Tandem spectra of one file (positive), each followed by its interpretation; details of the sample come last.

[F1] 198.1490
strong (>30%): 93.0704 [C7H9+ (C4H11NO2 lost)] 106.9924 107.0859 [C8H11+ (C3H9NO2 lost)] 125.0027 128.9510 135.1170 [C10H15+ (CH5NO2 lost)] 146.9614 158.9614
medium (5-30%): 67.0550 [C5H7+ (C6H13NO2 lost)] 69.0706 [C5H9+ (C6H11NO2 lost)] 79.0549 [C6H7+ (C5H13NO2 lost)] 81.0705 [C6H9+ (C5H11NO2 lost)] 83.0497 [C5H7O+ (C6H13NO lost)] 88.9690 95.0861 [C7H11+ (C4H9NO2 lost)] 97.0653 [C6H9O+ (C5H11NO lost)] 121.1014 [C9H13+ (C2H7NO2 lost)] 135.9455 136.1204 141.1388 145.1013 [C11H13+ (2 H2O + NH3 lost)] 152.1435 [C10H18N+ (CH2O2 lost)] 153.9561 158.0029 163.1118 [C11H15O+ (H2O + NH3 lost)] 170.1779 181.1224 [C11H17O2+ (NH3 lost)] 198.1489 [C11H20NO2+ (precursor)]
-> Best ion formula, uncertain: C11H20NO2+. Estimated probability 0.88. Elutes at 3.2 min.

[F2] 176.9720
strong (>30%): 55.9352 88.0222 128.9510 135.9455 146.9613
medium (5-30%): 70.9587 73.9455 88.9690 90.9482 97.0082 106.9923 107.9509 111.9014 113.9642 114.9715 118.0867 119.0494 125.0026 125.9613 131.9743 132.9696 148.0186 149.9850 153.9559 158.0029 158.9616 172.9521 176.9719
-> Likely inorganic or metal-containing ion. Estimated probability 0.80. Elutes at 3.0 min.

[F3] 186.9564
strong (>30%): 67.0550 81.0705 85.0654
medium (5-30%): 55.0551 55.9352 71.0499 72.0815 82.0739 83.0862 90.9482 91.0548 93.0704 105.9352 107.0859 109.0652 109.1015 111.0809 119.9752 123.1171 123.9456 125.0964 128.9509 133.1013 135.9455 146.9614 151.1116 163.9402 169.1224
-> Reads as iron adduct ion (FeC4H5NO4+). Estimated probability 0.88. Elutes at 3.1 min.

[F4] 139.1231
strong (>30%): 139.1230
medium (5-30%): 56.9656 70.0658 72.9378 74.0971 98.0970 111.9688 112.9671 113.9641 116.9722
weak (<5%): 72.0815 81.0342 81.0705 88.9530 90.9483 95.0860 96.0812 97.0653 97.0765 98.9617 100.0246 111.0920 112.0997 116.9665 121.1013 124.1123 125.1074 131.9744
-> Best ion formula, uncertain: C8H15N2+. The call may need more than this one scan. Elutes at 3.2 min.

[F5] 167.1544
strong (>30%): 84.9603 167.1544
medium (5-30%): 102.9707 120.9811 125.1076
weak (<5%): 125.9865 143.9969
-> Best ion formula, uncertain: C10H19N2+. The call may need more than this one scan. Some main peaks are unassigned, so the spectrum may be mixed. Elutes at 3.1 min.

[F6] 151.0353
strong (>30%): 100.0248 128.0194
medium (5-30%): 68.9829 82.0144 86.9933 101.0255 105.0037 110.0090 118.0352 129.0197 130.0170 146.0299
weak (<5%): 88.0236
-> Reads as magnesium adduct ion (MgC5H7N2O2+). Estimated probability 0.79. Elutes at 3.4 min.

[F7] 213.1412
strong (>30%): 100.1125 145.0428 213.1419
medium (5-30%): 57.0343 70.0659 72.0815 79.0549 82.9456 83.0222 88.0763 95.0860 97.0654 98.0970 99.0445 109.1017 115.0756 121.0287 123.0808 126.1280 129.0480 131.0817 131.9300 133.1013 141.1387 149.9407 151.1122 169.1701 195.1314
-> Precursor loses H2O to 195.1314. No formula scored well. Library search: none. Elutes at 3.2 min.

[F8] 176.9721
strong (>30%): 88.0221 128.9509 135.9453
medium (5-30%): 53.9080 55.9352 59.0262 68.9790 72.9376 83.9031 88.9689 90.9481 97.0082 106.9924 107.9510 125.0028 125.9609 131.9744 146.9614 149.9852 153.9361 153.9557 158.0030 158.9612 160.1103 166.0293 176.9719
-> Likely inorganic or metal-containing ion. Estimated probability 0.80. Elutes at 3.4 min.

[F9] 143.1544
strong (>30%): 84.9603 100.1125 [C6H14N+ (C2H5N lost)] 114.1155
medium (5-30%): 70.0133 72.0815 [C4H10N+ (C4H9N lost)] 79.0185 85.0766 [C4H9N2+ (C4H10 lost)] 88.0237 102.9707 103.9560 115.1188 120.0238 121.9664 122.0195 143.1544 [C8H19N2+ (precursor)]
weak (<5%): 98.0969 [C6H12N+ (C2H7N lost)]
-> Likely formula C8H18N2 ([M+H]+, ion C8H19N2+). Estimated probability 0.74. Elutes at 3.3 min.

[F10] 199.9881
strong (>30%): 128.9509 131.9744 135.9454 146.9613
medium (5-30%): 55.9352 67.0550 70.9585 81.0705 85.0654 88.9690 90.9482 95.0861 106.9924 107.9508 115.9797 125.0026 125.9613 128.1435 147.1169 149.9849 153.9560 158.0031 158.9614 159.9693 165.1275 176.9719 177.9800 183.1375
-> Likely inorganic or metal-containing ion. Estimated probability 0.80. Elutes at 3.3 min.

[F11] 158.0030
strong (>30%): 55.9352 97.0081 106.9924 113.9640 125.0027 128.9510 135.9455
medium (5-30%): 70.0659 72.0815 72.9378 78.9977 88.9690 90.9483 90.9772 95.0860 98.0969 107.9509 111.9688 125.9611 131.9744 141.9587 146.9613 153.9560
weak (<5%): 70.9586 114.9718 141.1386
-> No formula scored well. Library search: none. Elutes at 3.2 min.

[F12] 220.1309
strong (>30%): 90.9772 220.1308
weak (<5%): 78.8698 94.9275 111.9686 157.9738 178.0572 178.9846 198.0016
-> Best ion formula, uncertain: C11H19NNaO2+. Another ion of the same compound would help confirm this. Elutes at 3.2 min.

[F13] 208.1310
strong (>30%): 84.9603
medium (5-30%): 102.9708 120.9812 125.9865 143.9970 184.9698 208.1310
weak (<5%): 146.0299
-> Composition C10H19NNaO2+; not identified further. Another ion of the same compound would help confirm this. Some main peaks are unassigned, so the spectrum may be mixed. Elutes at 3.1 min.

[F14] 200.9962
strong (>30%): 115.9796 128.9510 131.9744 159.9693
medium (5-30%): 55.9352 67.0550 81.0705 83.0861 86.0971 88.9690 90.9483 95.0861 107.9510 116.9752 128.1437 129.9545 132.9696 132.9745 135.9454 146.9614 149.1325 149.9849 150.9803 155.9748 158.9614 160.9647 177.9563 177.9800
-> Likely inorganic or metal-containing ion. Estimated probability 0.80. Elutes at 3.3 min.

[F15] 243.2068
strong (>30%): 135.1171 [C10H15+ (C3H12N2O2 lost)] 163.1118 169.0857 181.1225 198.1489 [C11H20NO2+ (C2H7N lost)]
medium (5-30%): 67.0550 [C5H7+ (C8H20N2O2 lost)] 69.0706 [C5H9+ (C8H18N2O2 lost)] 74.0971 [C4H12N+ (C9H15NO2 lost)] 79.0549 [C6H7+ (C7H20N2O2 lost)] 85.0652 [C5H9O+ (C8H18N2O lost)] 86.9976 93.0704 [C7H9+ (C6H18N2O2 lost)] 95.0862 [C7H11+ (C6H16N2O2 lost)] 107.0859 [C8H11+ (C5H16N2O2 lost)] 107.9674 109.0652 [C7H9O+ (C6H18N2O lost)] 111.0446 [C6H7O2+ (C7H20N2 lost)] 111.0807 [C7H11O+ (C6H16N2O lost)] 121.1014 [C9H13+ (C4H14N2O2 lost)] 132.9696 133.1013 [C10H13+ (C3H14N2O2 lost)] 145.1014 167.1068 169.0796 191.1067 195.8406 196.9343 199.1524
-> Best ion formula, uncertain: C13H27N2O2+. The call may need more than this one scan. Estimated probability 0.75. Elutes at 3.2 min.
Candidates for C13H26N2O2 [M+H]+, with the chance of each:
- 15% N-[4-(butanoylamino)butyl]-3-methylbutanamide, CCCC(=O)NCCCCNC(=O)CC(C)C
- 3% CCCCC(=O)NCCCCNC(=O)CCC (in silico)
- 82% something else

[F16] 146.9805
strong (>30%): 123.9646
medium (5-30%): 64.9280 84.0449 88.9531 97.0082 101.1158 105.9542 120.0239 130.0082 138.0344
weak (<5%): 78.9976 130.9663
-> Likely inorganic or metal-containing ion. Estimated probability 0.80. Elutes at 3.1 min.

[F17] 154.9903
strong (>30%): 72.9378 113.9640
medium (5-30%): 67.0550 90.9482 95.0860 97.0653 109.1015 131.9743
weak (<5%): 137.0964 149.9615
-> Reads as iron adduct ion (FeC4H7N2O+). Estimated probability 0.94. Elutes at 3.2 min.

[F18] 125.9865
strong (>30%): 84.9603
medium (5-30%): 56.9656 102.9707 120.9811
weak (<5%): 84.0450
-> Reads as calcium adduct ion (CaC3H4NO2+). Estimated probability 0.65. Elutes at 3.2 min.

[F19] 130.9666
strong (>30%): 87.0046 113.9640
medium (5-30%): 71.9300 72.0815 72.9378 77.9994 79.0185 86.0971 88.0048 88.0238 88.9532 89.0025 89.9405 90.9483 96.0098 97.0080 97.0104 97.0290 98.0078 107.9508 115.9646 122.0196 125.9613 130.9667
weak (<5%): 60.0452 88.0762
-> Reads as iron adduct ion (FeC2H5NO2+). This scan alone may not settle the call. Estimated probability 0.95. Elutes at 3.1 min.

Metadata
Acquired on: Q Exactive
Study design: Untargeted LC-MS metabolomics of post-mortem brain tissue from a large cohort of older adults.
Run type: blank
Data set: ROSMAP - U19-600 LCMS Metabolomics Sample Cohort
